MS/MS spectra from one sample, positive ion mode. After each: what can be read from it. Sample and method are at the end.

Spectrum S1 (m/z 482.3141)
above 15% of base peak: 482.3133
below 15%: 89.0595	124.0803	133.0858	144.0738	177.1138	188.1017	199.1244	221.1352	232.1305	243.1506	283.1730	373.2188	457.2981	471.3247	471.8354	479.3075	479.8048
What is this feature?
By mass alone: 133.0858 C6H13O3+, 89.0595 C4H9O2+. Commonly read as 133.0858 (polyethylene glycol unit), 89.0595 (polyethylene glycol unit), though other structures fit. Observed at 7.0 min.

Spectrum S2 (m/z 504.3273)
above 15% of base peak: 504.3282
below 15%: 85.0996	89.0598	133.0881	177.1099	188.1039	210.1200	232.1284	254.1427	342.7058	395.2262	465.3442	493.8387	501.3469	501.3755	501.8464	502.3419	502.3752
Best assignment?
By mass alone: 89.0598 C4H9O2+. Commonly read as 89.0598 (polyethylene glycol unit), though other structures fit. Observed at 6.9 min.

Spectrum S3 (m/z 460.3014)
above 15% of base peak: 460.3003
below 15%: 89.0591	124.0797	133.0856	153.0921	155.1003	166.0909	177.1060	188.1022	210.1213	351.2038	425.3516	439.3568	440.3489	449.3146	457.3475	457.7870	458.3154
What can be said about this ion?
By mass alone: 133.0856 C6H13O3+, 89.0591 C4H9O2+. Commonly read as 133.0856 (polyethylene glycol unit), 89.0591 (polyethylene glycol unit), though other structures fit. Observed at 7.0 min.

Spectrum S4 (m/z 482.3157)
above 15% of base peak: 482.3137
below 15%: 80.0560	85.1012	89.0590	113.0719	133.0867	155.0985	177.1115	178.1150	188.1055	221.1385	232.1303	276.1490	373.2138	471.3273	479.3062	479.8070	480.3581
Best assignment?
By mass alone: 89.0590 C4H9O2+, 85.1012 C6H13+. Commonly read as 89.0590 (polyethylene glycol unit), though other structures fit. Observed at 6.9 min.

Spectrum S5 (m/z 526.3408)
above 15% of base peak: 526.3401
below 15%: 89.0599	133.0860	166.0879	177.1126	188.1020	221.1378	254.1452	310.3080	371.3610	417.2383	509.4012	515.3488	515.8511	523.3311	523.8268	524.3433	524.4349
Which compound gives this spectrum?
By mass alone: 133.0860 C6H13O3+, 89.0599 C4H9O2+. Commonly read as 133.0860 (polyethylene glycol unit), 89.0599 (polyethylene glycol unit), though other structures fit. Observed at 6.9 min.

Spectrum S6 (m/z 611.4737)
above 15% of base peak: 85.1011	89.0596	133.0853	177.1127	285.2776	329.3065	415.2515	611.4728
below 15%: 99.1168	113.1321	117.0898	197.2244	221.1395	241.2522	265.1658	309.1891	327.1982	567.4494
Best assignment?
Likely CCCCCCCCCCCCCCOCCOCCOCCOCCOCCOCCOCCOCCOCCO or a close isomer (C32H66O10, [M+H]+). Confidence 0.72. Observed at 7.0 min.
Structure candidates for C32H66O10 [M+H]+, most likely first: 0.72 CCCCCCCCCCCCCCOCCOCCOCCOCCOCCOCCOCCOCCOCCO; 0.28 other
Assigned peaks: 85.1011 C6H13+; 89.0596 C4H9O2+; 99.1168 C7H15+; 113.1321 C8H17+; 133.0853 C6H13O3+; 177.1127 C8H17O4+; 241.2522 C16H33O+; 285.2776 C18H37O2+; 309.1891 C14H29O7+; 415.2515 C18H39O10+; 611.4728 C32H67O10+ precursor

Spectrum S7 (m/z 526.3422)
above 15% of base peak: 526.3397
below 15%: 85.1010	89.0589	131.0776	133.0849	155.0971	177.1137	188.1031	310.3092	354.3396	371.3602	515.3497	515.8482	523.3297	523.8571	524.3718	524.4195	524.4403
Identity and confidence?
By mass alone: 89.0589 C4H9O2+, 85.1010 C6H13+. Commonly read as 89.0589 (polyethylene glycol unit), though other structures fit. Observed at 6.9 min.

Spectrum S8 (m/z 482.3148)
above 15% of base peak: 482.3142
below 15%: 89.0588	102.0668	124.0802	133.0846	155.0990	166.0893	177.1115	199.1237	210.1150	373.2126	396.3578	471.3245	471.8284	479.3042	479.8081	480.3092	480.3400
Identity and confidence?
Unassigned. Observed at 6.9 min.

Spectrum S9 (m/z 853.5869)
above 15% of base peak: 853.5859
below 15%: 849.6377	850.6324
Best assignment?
Tentative composition C42H86NaO15+. Another ion of the same compound would help confirm this. Observed at 7.0 min.

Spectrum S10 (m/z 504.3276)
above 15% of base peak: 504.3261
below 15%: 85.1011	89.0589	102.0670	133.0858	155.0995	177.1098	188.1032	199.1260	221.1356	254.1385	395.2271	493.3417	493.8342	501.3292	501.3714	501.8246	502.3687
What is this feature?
By mass alone: 133.0858 C6H13O3+, 89.0589 C4H9O2+, 85.1011 C6H13+. Commonly read as 133.0858 (polyethylene glycol unit), 89.0589 (polyethylene glycol unit), though other structures fit. Observed at 6.9 min.

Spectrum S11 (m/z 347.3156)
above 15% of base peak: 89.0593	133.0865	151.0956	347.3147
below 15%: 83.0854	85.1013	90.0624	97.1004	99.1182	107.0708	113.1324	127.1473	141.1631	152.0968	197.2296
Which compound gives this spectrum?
Likely 2-[2-(2-tetradecoxyethoxy)ethoxy]ethanol, CCCCCCCCCCCCCCOCCOCCOCCO or a close isomer (C20H42O4, [M+H]+). Confidence 0.73. Observed at 7.2 min.
Structure candidates for C20H42O4 [M+H]+, most likely first: 0.73 2-[2-(2-tetradecoxyethoxy)ethoxy]ethanol, CCCCCCCCCCCCCCOCCOCCOCCO; 0.27 other
Assigned peaks: 85.1013 C6H13+; 107.0708 C4H11O3+; 113.1324 C8H17+; 127.1473 C9H19+; 141.1631 C10H21+; 151.0956 C6H15O4+; 347.3147 C20H43O4+ precursor

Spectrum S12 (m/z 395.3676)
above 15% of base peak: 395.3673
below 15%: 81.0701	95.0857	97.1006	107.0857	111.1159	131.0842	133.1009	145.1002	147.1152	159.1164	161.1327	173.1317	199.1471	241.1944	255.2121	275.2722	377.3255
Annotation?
Tentative composition C29H47+. Confidence 0.88. Observed at 6.9 min.
Structure candidates, most likely first: 0.19 Ikshusterol, CCC(CCC(C)C1CCC2C3C(O)C=C4CC(O)CCC4(C)C3CCC12C)C(C)C as [M+H-2H2O]+; 0.04 Stigmast-4-ene-3,6-diol, CCC(CCC(C)C1CCC2C3CC(O)C4=CC(O)CCC4(C)C3CCC12C)C(C)C as [M+H-2H2O]+; 0.04 CCC(CCC(C)C1CCC2C3C=CC4=CC=CCC4(C)C3CCC12C)C(C)C as [M+H]+; 0.73 other
Assigned peaks: 81.0701 C6H9+; 95.0857 C7H11+; 97.1006 C7H13+; 107.0857 C8H11+; 111.1159 C8H15+; 133.1009 C10H13+; 145.1002 C11H13+; 159.1164 C12H15+; 161.1327 C12H17+; 173.1317 C13H17+; 199.1471 C15H19+; 241.1944 C18H25+; 275.2722 C20H35+; 395.3673 C29H47+ precursor

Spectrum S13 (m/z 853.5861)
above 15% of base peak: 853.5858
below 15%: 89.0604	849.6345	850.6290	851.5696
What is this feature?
Tentative composition C42H86NaO15+. Another ion of the same compound would help confirm this. Observed at 7.0 min.

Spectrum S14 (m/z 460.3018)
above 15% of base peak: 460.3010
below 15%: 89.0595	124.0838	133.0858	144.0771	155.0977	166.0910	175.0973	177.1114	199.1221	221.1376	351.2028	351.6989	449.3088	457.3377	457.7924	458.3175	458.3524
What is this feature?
By mass alone: 133.0858 C6H13O3+, 89.0595 C4H9O2+. Commonly read as 133.0858 (polyethylene glycol unit), 89.0595 (polyethylene glycol unit), though other structures fit. Observed at 7.0 min.

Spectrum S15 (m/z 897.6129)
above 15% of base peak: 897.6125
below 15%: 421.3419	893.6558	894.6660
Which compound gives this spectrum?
Tentative composition C44H90NaO16+. Another ion of the same compound would help confirm this. Observed at 7.0 min.

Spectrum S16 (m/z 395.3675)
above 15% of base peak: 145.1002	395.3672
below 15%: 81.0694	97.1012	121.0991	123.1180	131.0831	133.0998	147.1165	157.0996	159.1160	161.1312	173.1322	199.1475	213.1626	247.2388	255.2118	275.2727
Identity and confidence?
Tentative composition C29H47+. Confidence 0.88. Observed at 6.9 min.
Structure candidates, most likely first: 0.19 Ikshusterol, CCC(CCC(C)C1CCC2C3C(O)C=C4CC(O)CCC4(C)C3CCC12C)C(C)C as [M+H-2H2O]+; 0.04 Stigmast-4-ene-3,6-diol, CCC(CCC(C)C1CCC2C3CC(O)C4=CC(O)CCC4(C)C3CCC12C)C(C)C as [M+H-2H2O]+; 0.04 CCC(CCC(C)C1CCC2C3C=CC4=CC=CCC4(C)C3CCC12C)C(C)C as [M+H]+; 0.73 other
Assigned peaks: 81.0694 C6H9+; 97.1012 C7H13+; 145.1002 C11H13+; 147.1165 C11H15+; 159.1160 C12H15+; 173.1322 C13H17+; 199.1475 C15H19+; 213.1626 C16H21+; 275.2727 C20H35+; 395.3672 C29H47+ precursor

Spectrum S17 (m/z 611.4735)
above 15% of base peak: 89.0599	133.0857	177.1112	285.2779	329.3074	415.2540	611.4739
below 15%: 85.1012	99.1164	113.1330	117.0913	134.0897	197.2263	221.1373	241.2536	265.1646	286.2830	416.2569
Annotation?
Likely CCCCCCCCCCCCCCOCCOCCOCCOCCOCCOCCOCCOCCOCCO or a close isomer (C32H66O10, [M+H]+). Class: Organooxygen compounds. Confidence 0.72. Observed at 7.1 min.
Structure candidates for C32H66O10 [M+H]+, most likely first: 0.72 CCCCCCCCCCCCCCOCCOCCOCCOCCOCCOCCOCCOCCOCCO; 0.28 other
Assigned peaks: 85.1012 C6H13+; 89.0599 C4H9O2+; 99.1164 C7H15+; 113.1330 C8H17+; 117.0913 C6H13O2+; 133.0857 C6H13O3+; 177.1112 C8H17O4+; 197.2263 C14H29+; 221.1373 C10H21O5+; 265.1646 C12H25O6+; 285.2779 C18H37O2+; 415.2540 C18H39O10+; 611.4739 C32H67O10+ precursor

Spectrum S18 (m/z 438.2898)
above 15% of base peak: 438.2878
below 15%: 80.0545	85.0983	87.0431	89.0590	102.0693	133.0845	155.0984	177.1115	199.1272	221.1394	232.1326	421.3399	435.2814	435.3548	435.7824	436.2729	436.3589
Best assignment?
By mass alone: 89.0590 C4H9O2+. Commonly read as 89.0590 (polyethylene glycol unit), though other structures fit. Observed at 7.0 min.

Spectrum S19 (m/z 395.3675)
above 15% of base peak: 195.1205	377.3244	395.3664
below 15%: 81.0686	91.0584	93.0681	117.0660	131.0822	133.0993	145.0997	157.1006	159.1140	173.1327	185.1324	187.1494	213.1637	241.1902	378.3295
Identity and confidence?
The ion is C29H47+. This scan alone may not settle the call. Observed at 6.8 min.

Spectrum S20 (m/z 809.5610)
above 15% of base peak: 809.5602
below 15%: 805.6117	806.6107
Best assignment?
Tentative composition C40H82NaO14+. Another ion of the same compound would help confirm this. Observed at 7.0 min.

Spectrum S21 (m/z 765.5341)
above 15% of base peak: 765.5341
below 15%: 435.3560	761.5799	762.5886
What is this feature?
Tentative composition C38H78NaO13+. Another ion of the same compound would help confirm this. Observed at 7.0 min.

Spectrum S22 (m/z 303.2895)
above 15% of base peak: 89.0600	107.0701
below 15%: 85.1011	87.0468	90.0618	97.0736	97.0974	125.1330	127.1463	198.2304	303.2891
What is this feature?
Tentatively 2-(2-tetradecoxyethoxy)ethanol, CCCCCCCCCCCCCCOCCOCCO or a related isomer (C18H38O3, [M+H]+). Confidence 0.52. Observed at 7.2 min.
Structure candidates for C18H38O3 [M+H]+, most likely first: 0.52 2-(2-tetradecoxyethoxy)ethanol, CCCCCCCCCCCCCCOCCOCCO; 0.48 other
Assigned peaks: 85.1011 C6H13+; 107.0701 C4H11O3+; 303.2891 C18H39O3+ precursor

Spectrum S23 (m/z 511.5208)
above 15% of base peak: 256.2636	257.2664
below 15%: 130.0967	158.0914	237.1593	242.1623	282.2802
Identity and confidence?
The ion at 256.2636 would be the monomer if this is a proton-bound dimer. Tentative formulas, best first: C32H67N2O2+ (42% of fragment height). Observed at 6.9 min.

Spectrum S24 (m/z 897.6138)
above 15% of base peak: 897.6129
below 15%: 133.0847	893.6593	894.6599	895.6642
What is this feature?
Tentative composition C44H90NaO16+. Another ion of the same compound would help confirm this. Observed at 7.0 min.

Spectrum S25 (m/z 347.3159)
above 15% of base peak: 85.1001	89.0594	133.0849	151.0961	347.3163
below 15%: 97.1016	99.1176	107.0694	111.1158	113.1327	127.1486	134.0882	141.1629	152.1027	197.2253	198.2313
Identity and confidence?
Likely 2-[2-(2-tetradecoxyethoxy)ethoxy]ethanol, CCCCCCCCCCCCCCOCCOCCOCCO or a close isomer (C20H42O4, [M+H]+). Class: Organooxygen compounds. Confidence 0.72. Observed at 7.2 min.
Structure candidates for C20H42O4 [M+H]+, most likely first: 0.72 2-[2-(2-tetradecoxyethoxy)ethoxy]ethanol, CCCCCCCCCCCCCCOCCOCCOCCO; 0.28 other
Assigned peaks: 85.1001 C6H13+; 99.1176 C7H15+; 107.0694 C4H11O3+; 113.1327 C8H17+; 127.1486 C9H19+; 151.0961 C6H15O4+; 197.2253 C14H29+; 347.3163 C20H43O4+ precursor
